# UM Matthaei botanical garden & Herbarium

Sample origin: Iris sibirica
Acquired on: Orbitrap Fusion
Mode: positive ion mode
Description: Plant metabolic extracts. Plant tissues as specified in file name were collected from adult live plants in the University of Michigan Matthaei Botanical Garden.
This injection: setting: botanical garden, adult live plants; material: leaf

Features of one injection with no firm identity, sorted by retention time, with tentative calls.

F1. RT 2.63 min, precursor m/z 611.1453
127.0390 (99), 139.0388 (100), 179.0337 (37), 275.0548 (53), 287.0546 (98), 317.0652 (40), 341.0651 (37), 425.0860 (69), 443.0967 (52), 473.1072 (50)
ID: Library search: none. Ranked ion formulas (unconfirmed): C27H33O12P2+, score 0.28. Low-mass fragments fit 139.0388 C7H7O3+, 127.0390 C6H7O3+.

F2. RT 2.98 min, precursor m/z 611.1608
341.0654 (55, C18H13O7+), 353.0648 (39, C19H13O7+), 371.0766 (36, C19H15O8+), 395.0755 (70), 425.0868 (61), 437.0848 (37), 443.0969 (46, C22H19O10+ (loss of C5H12O6)), 455.0977 (51), 473.1077 (100, C23H21O11+ (loss of C4H10O5)), 497.1054 (33)
ID: Ion formula C27H31O16+; adduct and structure open. Estimated probability 1.00.

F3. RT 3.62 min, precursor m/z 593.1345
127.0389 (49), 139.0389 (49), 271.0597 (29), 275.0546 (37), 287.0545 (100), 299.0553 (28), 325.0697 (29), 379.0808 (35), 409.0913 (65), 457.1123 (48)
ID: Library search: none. No formula scored well. Low-mass fragments fit 139.0389 C7H7O3+, 127.0389 C6H7O3+.

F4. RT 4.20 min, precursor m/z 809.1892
163.0383 (6, C9H7O3+), 166.0860 (7), 335.0511 (6), 395.0739 (17, C19H16NaO8+), 449.0838 (7, C22H18NaO9+), 467.0942 (64, C22H20NaO10+), 472.4834 (6), 485.1061 (56, C22H22NaO11+), 689.1450 (10), 809.1879 (100, C37H38NaO19+ precursor)
ID: Ion formula probably C37H38NaO19+. Estimated probability 0.90.

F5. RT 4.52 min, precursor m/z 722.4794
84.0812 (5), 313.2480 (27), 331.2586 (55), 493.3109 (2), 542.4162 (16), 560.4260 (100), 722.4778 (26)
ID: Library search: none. No formula scored well. Precursor loses C6H10O5 to 560.4260, C6H12O6 to 542.4162.

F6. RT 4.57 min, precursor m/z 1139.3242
163.0387 (72, C9H7O3+), 207.0648 (58, C11H11O4+), 297.0753 (15, C17H13O5+), 327.0857 (91, C18H15O6+), 351.0835 (39), 665.1854 (15, C34H33O14+), 695.1957 (100, C35H35O15+), 719.1946 (27), 779.2173 (19, C39H39O17+), 797.2272 (28, C39H41O18+)
ID: C54H59O27+; most likely C54H58O27 as [M+H]+. No structure assigned. Likely class: Flavonoids. Estimated probability 0.79.

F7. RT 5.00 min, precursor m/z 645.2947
166.0861 (29, C9H12NO2+), 309.1226 (42, C18H17N2O3+), 327.1335 (100, C18H19N2O4+), 369.1444 (34, C20H21N2O5+), 371.1599 (28, C20H23N2O5+), 432.1912 (27, C25H26N3O4+), 448.1856 (34, C25H26N3O5+ (loss of C10H15NO3)), 460.1860 (39, C26H26N3O5+ (loss of C9H15NO3)), 480.2123 (37, C26H30N3O6+ (loss of C9H11NO2)), 492.2122 (66, C27H30N3O6+ (loss of C8H11NO2))
ID: [M+H]+ of C35H40N4O8; a weak lead is C=CC1=C(C)C(CC2=NC(=C3c4[nH]c(Cc5[nH]c(C=O)c(C)c5CCO)c(C)c4C(=O)C3C(=O)OC)C(CCC(=O)O)C2C)NC1=O or something close to it. Likely class: Tetrapyrroles and derivatives. Estimated probability 0.51.
Chance of each structure for C35H40N4O8 [M+H]+: 0.30 C=CC1=C(C)C(CC2=NC(=C3c4[nH]c(Cc5[nH]c(C=O)c(C)c5CCO)c(C)c4C(=O)C3C(=O)OC)C(CCC(=O)O)C2C)NC1=O; 0.70 not listed

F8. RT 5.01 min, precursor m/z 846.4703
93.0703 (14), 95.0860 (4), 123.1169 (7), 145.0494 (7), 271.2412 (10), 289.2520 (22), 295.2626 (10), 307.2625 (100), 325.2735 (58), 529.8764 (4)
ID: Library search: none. No formula scored well. Low-mass fragments fit 145.0494 C6H9O4+, 123.1169 C9H15+, 93.0703 C7H9+.

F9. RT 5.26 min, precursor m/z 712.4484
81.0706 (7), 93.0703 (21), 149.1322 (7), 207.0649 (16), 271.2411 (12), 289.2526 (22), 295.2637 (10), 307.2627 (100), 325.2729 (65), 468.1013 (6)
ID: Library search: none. Ranked ion formulas (unconfirmed): C34H66NO14+, score 0.67. Top candidate: [M+NH4]+ of C34H62O14. Under C34H66NO14+: fragment formulas: 325.2729 C20H37O3+, 307.2627 C20H35O2+, 295.2637 C19H35O2+, 289.2526 C20H33O+, 271.2411 C20H31+, 207.0649 C11H11O4+, 149.1322 C11H17+, 93.0703 C7H9+, 81.0706 C6H9+.

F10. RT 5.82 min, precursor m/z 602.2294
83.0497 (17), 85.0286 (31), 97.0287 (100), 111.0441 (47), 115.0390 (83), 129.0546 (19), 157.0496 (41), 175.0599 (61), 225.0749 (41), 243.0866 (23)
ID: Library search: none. No formula scored well. Low-mass fragments fit 157.0496 C7H9O4+, 129.0546 C6H9O3+, 115.0390 C5H7O3+, 111.0441 C6H7O2+, 97.0287 C5H5O2+, 85.0286 C4H5O2+.

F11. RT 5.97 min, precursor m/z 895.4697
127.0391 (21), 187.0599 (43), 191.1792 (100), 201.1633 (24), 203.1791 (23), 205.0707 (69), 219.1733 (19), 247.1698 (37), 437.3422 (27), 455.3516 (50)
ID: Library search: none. No formula scored well. Low-mass fragments fit 127.0391 C6H7O3+.

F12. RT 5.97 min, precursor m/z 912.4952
127.0389 (37, C6H7O3+), 187.0603 (40, C8H11O5+), 191.1793 (58, C14H23+), 203.1793 (34, C15H23+), 205.0704 (80, C8H13O6+), 205.1948 (33, C15H25+), 409.3462 (100, C29H45O+), 411.3635 (37), 437.3409 (66, C30H45O2+), 455.3512 (65, C30H47O3+)
ID: Ion formula probably C46H74NO17+. Estimated probability 0.61.

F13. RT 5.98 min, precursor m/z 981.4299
289.0538 (3), 575.9926 (2), 613.3171 (3), 715.3644 (84, C37H56NaO12+), 733.3771 (24, C37H58NaO13+), 747.2833 (4, C35H48NaO16+), 895.4255 (6), 911.5786 (2), 937.4382 (84, C45H70NaO19+ (loss of CO2)), 981.4279 (100, C46H70NaO21+ precursor)
ID: Ion formula probably C46H70NaO21+. Estimated probability 0.53.

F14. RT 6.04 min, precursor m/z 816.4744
71.0498 (39, C4H7O+), 83.0496 (30, C5H7O+), 85.0289 (84, C4H5O2+), 111.0442 (29, C6H7O2+), 129.0546 (82, C6H9O3+), 147.0651 (46, C6H11O4+), 273.2565 (17), 427.3203 (63, C28H43O3+), 455.3147 (100, C29H43O4+), 565.3521 (13)
ID: Ion formula probably C41H70NO15+. Estimated probability 0.59.
Chance of each structure for C41H66O15 [M+NH4]+: 0.22 CC1OC(OC2C(OCC3(C)C(O)CCC4(C)C3CCC3(C)C4CC=C4C5CC(C)(O)C(O)CC5(C(=O)O)CCC43C)OC(CO)C(O)C2O)C(O)C(O)C1O; 0.78 not listed

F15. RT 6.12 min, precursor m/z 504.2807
82.9048 (7), 133.1010 (6, C10H13+), 175.1479 (16, C13H19+), 193.1585 (39, C13H21O+), 211.1691 (100, C13H23O2+), 322.2632 (7), 335.0112 (10), 335.0471 (19), 383.2143 (6), 504.2818 (10, C24H42NO10+ precursor)
ID: Ion formula probably C24H42NO10+. Estimated probability 0.61.

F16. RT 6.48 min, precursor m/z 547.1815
82.9147 (6), 160.9216 (4), 258.7837 (5), 311.0543 (100, C17H11O6+), 311.0901 (6), 335.0175 (8), 335.0561 (13), 385.1273 (38, C21H21O7+ (loss of C6H10O5)), 423.3147 (5), 543.4602 (4)
ID: Ion formula probably C27H31O12+. Estimated probability 0.61.

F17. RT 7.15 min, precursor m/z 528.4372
84.0812 (26, C5H10N+), 101.1075 (3), 127.0868 (3), 286.2367 (5, C16H32NO3+), 297.2532 (3), 315.2638 (100, C17H35N2O3+), 528.4365 (72, C29H58N3O5+ precursor)
ID: Ion formula probably C29H58N3O5+. Estimated probability 0.60.
